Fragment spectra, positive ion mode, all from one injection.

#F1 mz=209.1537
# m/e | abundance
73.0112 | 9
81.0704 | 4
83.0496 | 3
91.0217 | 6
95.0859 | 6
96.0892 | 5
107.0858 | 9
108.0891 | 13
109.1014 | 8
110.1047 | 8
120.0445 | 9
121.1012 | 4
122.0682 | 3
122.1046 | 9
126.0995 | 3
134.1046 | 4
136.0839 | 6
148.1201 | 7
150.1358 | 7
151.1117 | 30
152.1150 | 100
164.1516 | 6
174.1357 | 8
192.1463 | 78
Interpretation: C13H21O2+; most likely C13H20O2 as [M+H]+. No structure assigned. Much of the strong signal is not assigned to this ion. RT 589 s.

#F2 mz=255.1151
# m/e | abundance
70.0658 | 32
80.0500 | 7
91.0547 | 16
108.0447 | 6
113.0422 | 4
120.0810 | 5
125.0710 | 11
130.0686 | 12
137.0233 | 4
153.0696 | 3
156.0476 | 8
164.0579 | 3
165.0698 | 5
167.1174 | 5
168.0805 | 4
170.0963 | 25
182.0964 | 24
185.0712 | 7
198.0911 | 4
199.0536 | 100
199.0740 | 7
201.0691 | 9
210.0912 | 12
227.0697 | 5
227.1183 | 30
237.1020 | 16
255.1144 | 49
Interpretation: Best ion formula, uncertain: C12H19N2O2S+. This scan alone may not settle the call. (p = 0.74). RT 578 s.
Assigned peaks: 255.1144 = C12H19N2O2S+ (precursor); 201.0691 = C8H13N2O2S+ (C4H6 lost); 199.0536 = C8H11N2O2S+ (C4H8 lost); 170.0963 = C12H12N+ (H7NO2S lost); 167.1174 = C9H15N2O+ (C3H4OS lost); 165.0698 = C5H13N2O2S+ (C7H6 lost); 156.0476 = C7H10NOS+ (C5H9NO lost); 130.0686 = C6H12NS+; 125.0710 = C6H9N2O+; 120.0810 = C8H10N+; 113.0422 = C6H9S+; 108.0447 = C6H6NO+; 91.0547 = C7H7+; 80.0500 = C5H6N+; 70.0658 = C4H8N+

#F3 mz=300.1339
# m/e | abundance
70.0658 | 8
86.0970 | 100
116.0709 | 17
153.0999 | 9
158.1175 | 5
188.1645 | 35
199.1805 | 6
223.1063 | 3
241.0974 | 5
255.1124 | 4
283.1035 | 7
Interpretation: C16H18N3O3+; most likely C16H17N3O3 as [M+H]+. No structure assigned. This scan alone may not settle the call. (p = 0.77). RT 535 s.
Assigned peaks: 241.0974 = C14H13N2O2+ (C2H5NO lost); 116.0709 = C5H10NO2+; 86.0970 = C5H12N+; 70.0658 = C4H8N+

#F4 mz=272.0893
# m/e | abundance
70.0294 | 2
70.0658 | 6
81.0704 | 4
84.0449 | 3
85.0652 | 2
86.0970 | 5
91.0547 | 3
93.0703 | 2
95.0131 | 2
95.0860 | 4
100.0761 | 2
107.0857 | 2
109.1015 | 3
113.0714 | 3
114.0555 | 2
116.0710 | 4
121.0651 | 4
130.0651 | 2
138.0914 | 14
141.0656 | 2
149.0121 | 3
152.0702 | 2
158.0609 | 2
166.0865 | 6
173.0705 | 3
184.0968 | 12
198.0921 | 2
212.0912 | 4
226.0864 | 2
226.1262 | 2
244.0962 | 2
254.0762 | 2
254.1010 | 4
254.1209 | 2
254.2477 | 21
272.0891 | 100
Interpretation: Best ion formula, uncertain: C13H15NNaO4+. This ion alone may not settle the call. (p = 0.52). RT 529 s.
Assigned peaks: 272.0891 = C13H15NNaO4+ (precursor); 212.0912 = C10H14NO4+ (C3HNa lost); 198.0921 = C13H12NO+ (H3NaO3 lost); 184.0968 = C9H14NO3+ (C4HNaO lost); 166.0865 = C9H12NO2+; 158.0609 = C10H8NO+; 152.0702 = C8H10NO2+; 138.0914 = C8H12NO+; 130.0651 = C9H8N+; 121.0651 = C8H9O+; 116.0710 = C5H10NO2+; 114.0555 = C5H8NO2+; 109.1015 = C8H13+; 107.0857 = C8H11+; 100.0761 = C5H10NO+; 95.0860 = C7H11+; 95.0131 = C5H3O2+; 93.0703 = C7H9+; 91.0547 = C7H7+; 86.0970 = C5H12N+; 85.0652 = C5H9O+; 84.0449 = C4H6NO+; 81.0704 = C6H9+; 70.0658 = C4H8N+; 70.0294 = C3H4NO+

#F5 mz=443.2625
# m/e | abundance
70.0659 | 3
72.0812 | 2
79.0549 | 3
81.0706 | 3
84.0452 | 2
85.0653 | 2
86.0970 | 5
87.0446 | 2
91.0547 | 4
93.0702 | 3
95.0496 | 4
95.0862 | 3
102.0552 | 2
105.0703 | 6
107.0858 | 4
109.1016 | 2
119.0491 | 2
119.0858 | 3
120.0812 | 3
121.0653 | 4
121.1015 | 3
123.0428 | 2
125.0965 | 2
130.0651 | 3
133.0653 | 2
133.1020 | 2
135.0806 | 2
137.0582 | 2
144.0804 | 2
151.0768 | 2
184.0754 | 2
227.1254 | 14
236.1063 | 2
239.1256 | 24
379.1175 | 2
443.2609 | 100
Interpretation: By mass alone: 135.0806 C9H11O+, 130.0651 C9H8N+, 125.0965 C8H13O+, 121.1015 C9H13+, 121.0653 C8H9O+, 120.0812 C8H10N+, 119.0858 C9H11+, 109.1016 C8H13+, 107.0858 C8H11+, 105.0703 C8H9+, 102.0552 C4H8NO2+, 95.0862 C7H11+, 95.0496 C6H7O+, 93.0702 C7H9+, 91.0547 C7H7+, 87.0446 C4H7O2+, 86.0970 C5H12N+, 85.0653 C5H9O+, 72.0812 C4H10N+. Commonly read as 91.0547 (benzyl or tropylium), though other structures fit. No confident formula. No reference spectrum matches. RT 611 s.

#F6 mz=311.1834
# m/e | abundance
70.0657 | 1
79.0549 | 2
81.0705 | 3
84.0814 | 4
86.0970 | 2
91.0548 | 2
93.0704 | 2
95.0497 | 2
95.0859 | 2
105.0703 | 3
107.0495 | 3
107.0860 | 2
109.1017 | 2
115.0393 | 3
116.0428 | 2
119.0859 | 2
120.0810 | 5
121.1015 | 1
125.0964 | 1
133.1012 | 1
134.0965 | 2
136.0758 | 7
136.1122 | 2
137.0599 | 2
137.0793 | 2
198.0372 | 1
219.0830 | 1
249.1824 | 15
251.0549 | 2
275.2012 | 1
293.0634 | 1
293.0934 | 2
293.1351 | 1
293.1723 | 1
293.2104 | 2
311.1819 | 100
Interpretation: By mass alone: 136.1122 C9H14N+, 136.0758 C8H10NO+, 134.0965 C9H12N+, 133.1012 C10H13+, 125.0964 C8H13O+, 121.1015 C9H13+, 120.0810 C8H10N+, 119.0859 C9H11+, 115.0393 C5H7O3+, 109.1017 C8H13+, 107.0860 C8H11+, 107.0495 C7H7O+, 105.0703 C8H9+, 95.0859 C7H11+, 95.0497 C6H7O+, 93.0704 C7H9+, 91.0548 C7H7+, 86.0970 C5H12N+, 84.0814 C5H10N+, 70.0657 C4H8N+. Commonly read as 136.0758 (tyrosine immonium), 120.0810 (phenylalanine immonium), 84.0814 (lysine or pipecolate immonium), though other structures fit. No confident formula. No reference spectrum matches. RT 538 s.

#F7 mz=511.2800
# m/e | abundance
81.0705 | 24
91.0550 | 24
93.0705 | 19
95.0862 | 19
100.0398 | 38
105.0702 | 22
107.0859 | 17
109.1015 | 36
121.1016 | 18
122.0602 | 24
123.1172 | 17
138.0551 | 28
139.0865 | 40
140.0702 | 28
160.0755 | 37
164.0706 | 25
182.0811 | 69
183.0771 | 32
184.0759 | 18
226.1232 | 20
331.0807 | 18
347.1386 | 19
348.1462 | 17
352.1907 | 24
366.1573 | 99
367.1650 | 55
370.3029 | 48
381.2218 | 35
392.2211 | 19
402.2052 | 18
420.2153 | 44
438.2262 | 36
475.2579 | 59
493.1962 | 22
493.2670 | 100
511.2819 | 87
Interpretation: C29H39N2O6+; most likely C29H38N2O6 as [M+H]+. No structure assigned. (p = 0.96). RT 622 s.
Assigned peaks: 511.2819 = C29H39N2O6+ (precursor); 402.2052 = C23H30O6+•; 392.2211 = C22H32O6+•; 381.2218 = C28H29O+; 367.1650 = C21H23N2O4+; 366.1573 = C21H22N2O4+•; 352.1907 = C22H26NO3+; 226.1232 = C15H16NO+; 184.0759 = C12H10NO+; 183.0771 = C8H11N2O3+; 182.0811 = C9H12NO3+; 164.0706 = C9H10NO2+; 160.0755 = C10H10NO+; 140.0702 = C7H10NO2+; 139.0865 = C7H11N2O+; 138.0551 = C7H8NO2+; 123.1172 = C9H15+; 122.0602 = C7H8NO+; 121.1016 = C9H13+; 109.1015 = C8H13+; 107.0859 = C8H11+; 105.0702 = C8H9+; 100.0398 = C4H6NO2+; 95.0862 = C7H11+; 93.0705 = C7H9+; 91.0550 = C7H7+; 81.0705 = C6H9+

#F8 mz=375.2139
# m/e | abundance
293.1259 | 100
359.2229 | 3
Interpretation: Best ion formula, uncertain: C20H32NaO5+. This scan alone may not settle the call. Much of the strong signal is not assigned to this ion. RT 597 s.

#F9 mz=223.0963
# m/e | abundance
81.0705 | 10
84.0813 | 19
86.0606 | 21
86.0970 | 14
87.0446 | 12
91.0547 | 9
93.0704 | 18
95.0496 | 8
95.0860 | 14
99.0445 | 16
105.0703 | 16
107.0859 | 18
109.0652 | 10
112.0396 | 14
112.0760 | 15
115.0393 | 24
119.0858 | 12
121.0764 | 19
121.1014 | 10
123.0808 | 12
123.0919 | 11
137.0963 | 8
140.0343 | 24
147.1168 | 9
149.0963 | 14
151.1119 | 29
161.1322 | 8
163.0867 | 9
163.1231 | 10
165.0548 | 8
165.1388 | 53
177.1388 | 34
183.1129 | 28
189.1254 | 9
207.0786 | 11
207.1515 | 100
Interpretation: Losses from the precursor: C2H2O3 to 149.0963. By mass alone: 151.1119 C10H15O+, 149.0963 C10H13O+, 147.1168 C11H15+, 137.0963 C9H13O+, 123.0808 C8H11O+, 121.1014 C9H13+, 121.0764 C7H9N2+, 119.0858 C9H11+, 115.0393 C5H7O3+, 112.0760 C6H10NO+, 109.0652 C7H9O+, 107.0859 C8H11+, 105.0703 C8H9+, 99.0445 C5H7O2+, 95.0860 C7H11+, 95.0496 C6H7O+, 93.0704 C7H9+, 91.0547 C7H7+, 87.0446 C4H7O2+, 86.0970 C5H12N+, 86.0606 C4H8NO+, 84.0813 C5H10N+, 81.0705 C6H9+. Commonly read as 84.0813 (lysine or pipecolate immonium), though other structures fit. No confident formula. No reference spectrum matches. RT 544 s.

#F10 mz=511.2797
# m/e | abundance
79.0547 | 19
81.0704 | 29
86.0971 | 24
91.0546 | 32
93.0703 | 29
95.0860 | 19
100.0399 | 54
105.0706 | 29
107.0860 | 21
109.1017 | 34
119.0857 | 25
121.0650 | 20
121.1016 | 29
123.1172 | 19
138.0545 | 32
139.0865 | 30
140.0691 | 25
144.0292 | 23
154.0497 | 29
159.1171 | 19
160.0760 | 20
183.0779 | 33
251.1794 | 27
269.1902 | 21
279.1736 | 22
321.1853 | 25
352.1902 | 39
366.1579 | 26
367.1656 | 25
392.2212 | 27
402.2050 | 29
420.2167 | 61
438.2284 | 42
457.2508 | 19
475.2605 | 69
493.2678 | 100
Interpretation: C29H39N2O6+; most likely C29H38N2O6 as [M+H]+. No structure assigned. (p = 0.97). RT 603 s.
Assigned peaks: 475.2605 = C29H35N2O4+ (2 H2O lost); 438.2284 = C26H32NO5+ (C3H7NO lost); 420.2167 = C26H30NO4+ (C3H9NO2 lost); 402.2050 = C23H30O6+•; 392.2212 = C22H32O6+•; 367.1656 = C21H23N2O4+; 366.1579 = C21H22N2O4+•; 352.1902 = C22H26NO3+; 321.1853 = C22H25O2+; 269.1902 = C19H25O+; 251.1794 = C19H23+; 160.0760 = C10H10NO+; 159.1171 = C12H15+; 154.0497 = C7H8NO3+; 144.0292 = C5H6NO4+; 139.0865 = C7H11N2O+; 138.0545 = C7H8NO2+; 123.1172 = C9H15+; 121.1016 = C9H13+; 121.0650 = C8H9O+; 119.0857 = C9H11+; 109.1017 = C8H13+; 107.0860 = C8H11+; 105.0706 = C8H9+; 100.0399 = C4H6NO2+; 95.0860 = C7H11+; 93.0703 = C7H9+; 91.0546 = C7H7+; 86.0971 = C5H12N+; 81.0704 = C6H9+; 79.0547 = C6H7+

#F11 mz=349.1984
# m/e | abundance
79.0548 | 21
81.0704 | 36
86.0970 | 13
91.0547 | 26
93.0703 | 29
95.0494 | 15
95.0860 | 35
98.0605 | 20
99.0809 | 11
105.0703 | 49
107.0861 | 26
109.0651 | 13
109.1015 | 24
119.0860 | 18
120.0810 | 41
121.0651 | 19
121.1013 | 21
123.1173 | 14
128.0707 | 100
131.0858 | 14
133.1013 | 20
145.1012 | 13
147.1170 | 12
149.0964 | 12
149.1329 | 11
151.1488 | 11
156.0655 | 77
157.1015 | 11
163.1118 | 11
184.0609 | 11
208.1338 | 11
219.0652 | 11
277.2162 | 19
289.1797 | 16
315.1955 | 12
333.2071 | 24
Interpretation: By mass alone: 163.1118 C11H15O+, 157.1015 C12H13+, 156.0655 C7H10NO3+, 151.1488 C11H19+, 149.1329 C11H17+, 149.0964 C10H13O+, 147.1170 C11H15+, 145.1012 C11H13+, 133.1013 C10H13+, 131.0858 C10H11+, 128.0707 C6H10NO2+, 123.1173 C9H15+, 121.1013 C9H13+, 121.0651 C8H9O+, 120.0810 C8H10N+, 119.0860 C9H11+, 109.1015 C8H13+, 109.0651 C7H9O+, 107.0861 C8H11+, 105.0703 C8H9+, 99.0809 C6H11O+, 98.0605 C5H8NO+, 95.0860 C7H11+, 95.0494 C6H7O+, 93.0703 C7H9+, 91.0547 C7H7+, 86.0970 C5H12N+, 81.0704 C6H9+, 79.0548 C6H7+. Commonly read as 120.0810 (phenylalanine immonium), 91.0547 (benzyl or tropylium), though other structures fit. No confident formula. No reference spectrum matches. RT 577 s.

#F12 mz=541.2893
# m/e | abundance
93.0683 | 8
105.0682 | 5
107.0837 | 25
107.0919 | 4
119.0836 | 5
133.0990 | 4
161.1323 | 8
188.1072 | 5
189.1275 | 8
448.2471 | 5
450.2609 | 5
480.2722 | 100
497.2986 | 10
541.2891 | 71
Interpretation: Tentatively COC1CCC=C(C)C(=O)Nc2ccc(O)c(c2)CC(C)CC(OC)C(O)C(C)C=C(C)C1OC(N)=O or a related isomer (C28H42N2O7, [M+Na]+). (p = 0.51). RT 564 s.
Assigned peaks: 541.2891 = C28H42N2NaO7+ (precursor); 497.2986 = C27H42N2NaO5+ (CO2 lost); 480.2722 = C27H39NNaO5+ (CH3NO2 lost); 450.2609 = C26H37NNaO4+ (C2H5NO3 lost); 448.2471 = C26H35NNaO4+ (C2H7NO3 lost); 189.1275 = C13H17O+; 188.1072 = C12H14NO+; 161.1323 = C12H17+

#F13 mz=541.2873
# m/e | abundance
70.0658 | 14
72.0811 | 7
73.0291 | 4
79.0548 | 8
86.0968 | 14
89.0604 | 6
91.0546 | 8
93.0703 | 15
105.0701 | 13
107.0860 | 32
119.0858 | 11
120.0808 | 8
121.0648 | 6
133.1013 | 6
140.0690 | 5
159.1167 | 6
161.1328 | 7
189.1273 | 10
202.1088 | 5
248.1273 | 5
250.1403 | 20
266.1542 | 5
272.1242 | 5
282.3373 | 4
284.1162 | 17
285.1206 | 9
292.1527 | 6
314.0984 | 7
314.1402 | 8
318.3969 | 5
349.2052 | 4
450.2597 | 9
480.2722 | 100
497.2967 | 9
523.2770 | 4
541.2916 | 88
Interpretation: C28H42N2NaO7+; most likely C28H42N2O7 as [M+Na]+. No structure assigned. This scan alone may not settle the call. (p = 0.92). RT 566 s.
Assigned peaks: 541.2916 = C28H42N2NaO7+ (precursor); 523.2770 = C28H40N2NaO6+ (H2O lost); 480.2722 = C27H39NNaO5+ (CH3NO2 lost); 292.1527 = C14H23NNaO4+; 285.1206 = C14H18N2NaO3+; 284.1162 = C16H16N2O3+•; 266.1542 = C18H20NO+; 189.1273 = C13H17O+; 161.1328 = C12H17+; 159.1167 = C12H15+; 140.0690 = C5H11NNaO2+; 133.1013 = C10H13+; 121.0648 = C8H9O+; 120.0808 = C8H10N+; 119.0858 = C9H11+; 107.0860 = C8H11+; 105.0701 = C8H9+; 93.0703 = C7H9+; 91.0546 = C7H7+; 86.0968 = C5H12N+; 79.0548 = C6H7+; 72.0811 = C4H10N+; 70.0658 = C4H8N+

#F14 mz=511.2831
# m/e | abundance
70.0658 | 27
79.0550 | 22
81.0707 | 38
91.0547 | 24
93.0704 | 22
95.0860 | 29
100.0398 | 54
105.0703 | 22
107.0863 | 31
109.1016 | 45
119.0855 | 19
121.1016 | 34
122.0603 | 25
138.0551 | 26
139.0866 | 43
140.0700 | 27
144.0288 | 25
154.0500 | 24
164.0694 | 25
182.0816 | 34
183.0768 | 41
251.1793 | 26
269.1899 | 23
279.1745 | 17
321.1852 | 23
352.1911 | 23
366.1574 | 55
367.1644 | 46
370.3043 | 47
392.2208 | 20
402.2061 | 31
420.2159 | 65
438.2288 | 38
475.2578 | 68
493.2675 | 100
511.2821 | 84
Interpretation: By mass alone: 154.0500 C7H8NO3+, 139.0866 C7H11N2O+, 138.0551 C7H8NO2+, 122.0603 C7H8NO+, 121.1016 C9H13+, 119.0855 C9H11+, 109.1016 C8H13+, 105.0703 C8H9+, 100.0398 C4H6NO2+, 95.0860 C7H11+, 93.0704 C7H9+, 91.0547 C7H7+. Commonly read as 91.0547 (benzyl or tropylium), though other structures fit. No confident formula. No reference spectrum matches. RT 626 s.

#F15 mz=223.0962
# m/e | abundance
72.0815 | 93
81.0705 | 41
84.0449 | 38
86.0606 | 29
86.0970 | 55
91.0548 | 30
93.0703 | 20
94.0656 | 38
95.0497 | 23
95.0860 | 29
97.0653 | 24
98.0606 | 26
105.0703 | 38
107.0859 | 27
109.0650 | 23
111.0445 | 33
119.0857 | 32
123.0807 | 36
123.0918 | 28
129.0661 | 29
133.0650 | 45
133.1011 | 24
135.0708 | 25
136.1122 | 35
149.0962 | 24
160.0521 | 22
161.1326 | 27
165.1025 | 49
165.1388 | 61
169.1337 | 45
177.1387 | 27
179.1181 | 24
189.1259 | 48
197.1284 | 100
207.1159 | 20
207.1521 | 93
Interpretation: Losses from the precursor: C2H2O3 to 149.0962, C5H8O4 to 91.0548. By mass alone: 165.1025 C9H13N2O+, 149.0962 C10H13O+, 133.1011 C10H13+, 129.0661 C5H9N2O2+, 123.0807 C8H11O+, 119.0857 C9H11+, 111.0445 C6H7O2+, 109.0650 C7H9O+, 107.0859 C8H11+, 105.0703 C8H9+, 98.0606 C5H8NO+, 97.0653 C6H9O+, 95.0860 C7H11+, 95.0497 C6H7O+, 94.0656 C6H8N+, 93.0703 C7H9+, 91.0548 C7H7+, 86.0970 C5H12N+, 86.0606 C4H8NO+, 84.0449 C4H6NO+, 81.0705 C6H9+. Commonly read as 91.0548 (benzyl or tropylium), 86.0970 (leucine or isoleucine immonium), 84.0449 (glutamate or glutamine fragment), though other structures fit. No confident formula. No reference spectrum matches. RT 535 s.

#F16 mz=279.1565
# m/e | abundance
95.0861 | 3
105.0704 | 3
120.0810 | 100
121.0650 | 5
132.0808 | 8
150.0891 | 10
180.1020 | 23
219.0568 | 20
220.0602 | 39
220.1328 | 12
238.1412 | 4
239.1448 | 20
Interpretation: By mass alone: 132.0808 C9H10N+, 120.0810 C8H10N+. Commonly read as 120.0810 (phenylalanine immonium), though other structures fit. No confident formula. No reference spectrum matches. RT 599 s.

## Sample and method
MS platform: Q Exactive
Sample metadata: medium: YMS; run type: medium control; extract: methanol
Study: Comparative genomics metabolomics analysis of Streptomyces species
